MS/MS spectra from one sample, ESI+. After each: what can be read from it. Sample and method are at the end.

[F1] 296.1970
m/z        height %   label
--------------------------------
70.0655    26.64      C4H8N+
84.0808    13.28      C5H10N+
114.0918   34.81      C6H12NO+
126.0548   7.88       C6H8NO2+
166.0869   26.32      C9H12NO2+
182.0807   6.21       C9H12NO3+
221.9029   5.95
237.1582   7.46
238.1906   8.81       C13H24N3O+ (C2H2O2 lost)
296.1968   100.00     C15H26N3O3+ (precursor)
Which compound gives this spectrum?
Tentative composition C15H26N3O3+. This ion alone may not settle the call. Retention time: 0.7 min.

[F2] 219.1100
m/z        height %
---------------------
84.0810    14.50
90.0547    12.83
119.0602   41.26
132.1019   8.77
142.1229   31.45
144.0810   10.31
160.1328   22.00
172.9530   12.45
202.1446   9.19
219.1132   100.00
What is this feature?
Small ions: 142.1229 C8H16NO+, 90.0547 C3H8NO2+, 84.0810 C5H10N+. Retention time: 0.7 min.

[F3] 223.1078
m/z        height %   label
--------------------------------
55.0547    38.26      C4H7+
83.0491    18.40      C5H7O+
84.0808    11.67      C5H10N+
101.0596   74.51      C5H9O2+
123.0551   100.00     C6H7N2O+
124.0391   12.15      C6H6NO2+ (C5H9NO lost)
138.0550   7.92       C7H8NO2+ (C4H7NO lost)
149.0120   10.36
164.0701   9.61       C9H10NO2+ (C2H5NO lost)
223.1075   81.98      C11H15N2O3+ (precursor)
What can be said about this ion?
[M]+ of C11H15N2O3; best candidate, uncertain: 5-(3-carbamoylpyridin-1-ium-1-yl)pentanoic acid, NC(=O)c1ccc[n+](CCCCC(=O)O)c1. Retention time: 0.3 min.
Chance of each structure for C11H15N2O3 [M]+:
5-(3-carbamoylpyridin-1-ium-1-yl)pentanoic acid, NC(=O)c1ccc[n+](CCCCC(=O)O)c1: 0.51
5-(4-carbamoylpyridin-1-ium-1-yl)pentanoic acid, NC(=O)c1cc[n+](CCCCC(=O)O)cc1: 0.12
other: 0.37

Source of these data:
Organism: Mus musculus
Instrument: Q Exactive
This injection: method: C18 reverse phase, positive mode, Q Exactive; sleep: sleep deprivation; material: stool; extract: methanol-water (1:1); time: surgery; treatment: BBS (control); strain: C57BL/6N; latitude and longitude as deposited: 42.06 N, 87.67 W
Dataset: ONR Primary - Stool
Tags: sleep, GNPS, ONR, Stool, Metabolomics
MassIVE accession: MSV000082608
